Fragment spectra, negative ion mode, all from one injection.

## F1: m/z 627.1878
>10%	121.0297 [C7H5O2-] 325.0720 [C18H13O6-] 353.0666 [C19H13O7-] 383.1137 [C21H19O7-] 505.1510 [C28H25O9-]
<10%	70.0652 122.0330 241.0510 264.0419 265.0501 [C16H9O4-] 282.0524 293.0458 [C17H9O5-] 297.0761 308.0690 309.0771 310.0485 311.0557 337.0713 368.0908 384.1169
Tentative composition C35H31O11-. CE 27.5.

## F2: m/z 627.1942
>10%	60.9931 [CHO3-] 88.9881 [C2HO4-]
Tentative composition C28H35O16-. CE 27.5.

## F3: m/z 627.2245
>10%	121.0297 [C7H5O2-] 383.1503 [C22H23O6-]
<10%	122.0335 279.0671 323.0567 325.1086 337.1096 353.1031 [C20H17O6-] 368.1267 384.1544 505.1885
Tentative composition C36H35O10-. CE 27.5.

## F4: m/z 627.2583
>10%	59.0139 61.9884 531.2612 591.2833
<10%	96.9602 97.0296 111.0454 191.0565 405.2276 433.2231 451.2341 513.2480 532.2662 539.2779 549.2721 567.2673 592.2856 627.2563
Neutral losses: HCl to 591.2833. By mass alone: 97.0296 C5H5O2-, 59.0139 C2H3O2-. CE 27.5.

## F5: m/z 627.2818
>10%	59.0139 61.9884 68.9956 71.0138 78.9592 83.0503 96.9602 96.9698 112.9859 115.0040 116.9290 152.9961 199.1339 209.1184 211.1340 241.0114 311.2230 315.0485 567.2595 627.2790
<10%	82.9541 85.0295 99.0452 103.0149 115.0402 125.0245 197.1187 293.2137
By mass alone: 125.0245 C6H5O3-, 115.0402 C5H7O3-, 115.0040 C4H3O4-, 99.0452 C5H7O2-, 85.0295 C4H5O2-, 83.0503 C5H7O-, 71.0138 C3H3O2-, 59.0139 C2H3O2-. CE 27.5.

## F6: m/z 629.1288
>10%	88.9881 [C2HO4-] 227.0352 [C13H7O4-] 255.0301 271.0248 284.0329 [C15H8O6-•] 285.0406 [C15H9O6-] 299.0198 300.0275 [C15H8O7-•] 314.0432 [C16H10O7-•] 575.1403 [C27H27O14- (H3ClO lost)] 593.1518 [C27H29O15- (HCl lost)] 594.1519
<10%	59.0139 [C2H3O2-] 61.9883 96.9603 123.0455 [C7H7O2-] 125.0245 [C6H5O3-] 151.0037 178.9984 191.0563 [C7H11O6-] 229.0503 [C13H9O4-] 243.0297 [C13H7O5-] 257.0454 [C14H9O5-] 286.0442 301.0321 303.0514 [C15H11O7-] 315.0510 [C16H11O7-] 576.1428
Likely kaempferol-3-O-rutinoside, CC1OC(OCC2OC(Oc3c(-c4ccc(O)cc4)oc4cc(O)cc(O)c4c3=O)C(O)C(O)C2O)C(O)C(O)C1O or a close isomer (C27H30O15, [M+Cl]-). Likely class: Flavonoids. CE 27.5.
Ranked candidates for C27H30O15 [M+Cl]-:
  0.07 Datiscetin-3-O-rutinoside, CC1OC(OCC2OC(Oc3c(-c4ccccc4O)oc4cc(O)cc(O)c4c3=O)C(O)C(O)C2O)C(O)C(O)C1O
  0.06 kaempferol-3-O-rutinoside, CC1OC(OCC2OC(Oc3c(-c4ccc(O)cc4)oc4cc(O)cc(O)c4c3=O)C(O)C(O)C2O)C(O)C(O)C1O
  0.87 something else

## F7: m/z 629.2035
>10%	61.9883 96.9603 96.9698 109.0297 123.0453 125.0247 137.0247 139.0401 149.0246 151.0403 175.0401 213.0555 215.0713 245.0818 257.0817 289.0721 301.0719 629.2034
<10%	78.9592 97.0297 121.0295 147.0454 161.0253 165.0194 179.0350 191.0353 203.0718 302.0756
By mass alone: 139.0401 C7H7O3-, 125.0247 C6H5O3-, 123.0453 C7H7O2-, 109.0297 C6H5O2-, 97.0297 C5H5O2-. CE 27.5.

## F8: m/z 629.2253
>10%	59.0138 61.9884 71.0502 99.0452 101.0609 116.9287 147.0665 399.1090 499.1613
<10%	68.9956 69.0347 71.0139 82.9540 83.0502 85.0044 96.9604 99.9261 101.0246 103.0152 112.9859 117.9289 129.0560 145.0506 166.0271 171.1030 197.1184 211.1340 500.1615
By mass alone: 147.0665 C6H11O4-, 101.0609 C5H9O2-, 99.0452 C5H7O2-, 71.0502 C4H7O-, 59.0138 C2H3O2-. CE 27.5.

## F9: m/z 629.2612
>10%	73.0295 [C3H5O2-] 99.0453 [C5H7O2-] 107.0504 [C7H7O-] 123.0456 [C7H7O2-] 127.0767 [C7H11O2-] 173.0822 [C8H13O4-] 189.0922 [C12H13O2-] 191.1080 [C12H15O2-] 251.1077 [C17H15O2-] 293.1194 [C19H17O3-] 295.1340 [C19H19O3-] 313.1440 337.1083 [C20H17O5-] 339.1240 [C20H19O5-] 357.1352 [C20H21O6-] 367.1535 449.1962 467.2076 [C27H31O7-] 493.1877 [C28H29O8-] 511.1984 [C28H31O9-]
<10%	145.0508 [C6H9O4-] 237.0921 [C16H13O2-] 253.1233 [C17H17O2-] 277.1232 [C19H17O2-] 323.1651 [C21H23O3-] 341.1401 [C20H21O5-] 423.2178 [C26H31O5-] 529.2078 [C28H33O10-]
Tentative composition C33H41O12-. CE 27.5.

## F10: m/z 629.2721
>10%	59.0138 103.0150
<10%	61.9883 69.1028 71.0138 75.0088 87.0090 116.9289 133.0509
Ranked ion formulas (unconfirmed): C32H41N2O11- 0.43. By mass alone: 133.0509 C5H9O4-, 59.0138 C2H3O2-. CE 27.5.

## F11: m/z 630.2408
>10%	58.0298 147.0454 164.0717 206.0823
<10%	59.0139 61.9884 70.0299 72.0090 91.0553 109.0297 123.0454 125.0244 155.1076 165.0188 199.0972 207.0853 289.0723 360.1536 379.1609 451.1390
By mass alone: 70.0299 C3H4NO-, 59.0139 C2H3O2-, 58.0298 C2H4NO-. CE 27.5.

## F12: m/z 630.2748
>10%	120.0127 [C3H6NO2S-] 543.2429 [C30H39O7S- (C3H5NO2 lost)] 630.2746 [C33H44NO9S- precursor]
<10%	69.0800 465.2662 544.2482
Tentative composition C33H44NO9S-. CE 27.5.

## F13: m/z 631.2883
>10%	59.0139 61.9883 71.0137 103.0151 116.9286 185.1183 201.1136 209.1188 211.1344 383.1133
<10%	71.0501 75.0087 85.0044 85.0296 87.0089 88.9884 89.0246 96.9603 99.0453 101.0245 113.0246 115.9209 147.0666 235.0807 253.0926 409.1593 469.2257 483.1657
Ranked ion formulas (unconfirmed): C32H43N2O11- 0.12. By mass alone: 147.0666 C6H11O4-, 113.0246 C5H5O3-, 101.0245 C4H5O3-, 99.0453 C5H7O2-, 87.0089 C3H3O3-, 85.0296 C4H5O2-, 75.0087 C2H3O3-, 71.0137 C3H3O2-, 59.0139 C2H3O2-. CE 27.5.

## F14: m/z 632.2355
>10%	57.0344 [C3H5O-] 59.0138 [C2H3O2-] 61.9883 70.9465 71.0138 [C3H3O2-] 88.9882 [C2HO4-] 97.0297 [C5H5O2-] 99.0452 [C5H7O2-] 101.0246 [C4H5O3-] 109.0302 [C6H5O2-] 120.0126 123.0455 [C7H7O2-] 125.0244 [C6H5O3-] 137.0244 [C7H5O3-] 137.0609 [C8H9O2-] 151.0406 [C8H7O3-] 161.0249 [C9H5O3-] 165.0189 [C8H5O4-] 171.1029 [C9H15O3-] 209.1182 [C12H17O3-] 282.0522 289.0721 [C15H13O6-] 339.0874 [C19H15O6-] 529.2075 [C28H33O10-] 547.2188 [C28H35O11- (C3H3NO2 lost)] 589.2270
<10%	89.0250 [C3H5O3-] 245.0821 [C14H13O4-]
Tentative composition C31H38NO13-. CE 27.5.

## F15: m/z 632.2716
>10%	59.0138 [C2H3O2-] 60.9930 [CHO3-] 61.9882 72.9930 [C2HO3-] 87.0085 [C3H3O3-] 88.9879 [C2HO4-] 96.9601 97.0297 [C5H5O2-] 116.9286 227.0919 338.7943 529.2425 547.2536 589.2617
<10%	82.9541
Tentative composition C32H42NO12-. CE 27.5.

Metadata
Study organism: Schisandra chinensis
MS platform: Q Exactive
Data set: Reference metabolome of Schisandra chinensis, several tissues, redundant spectra removed
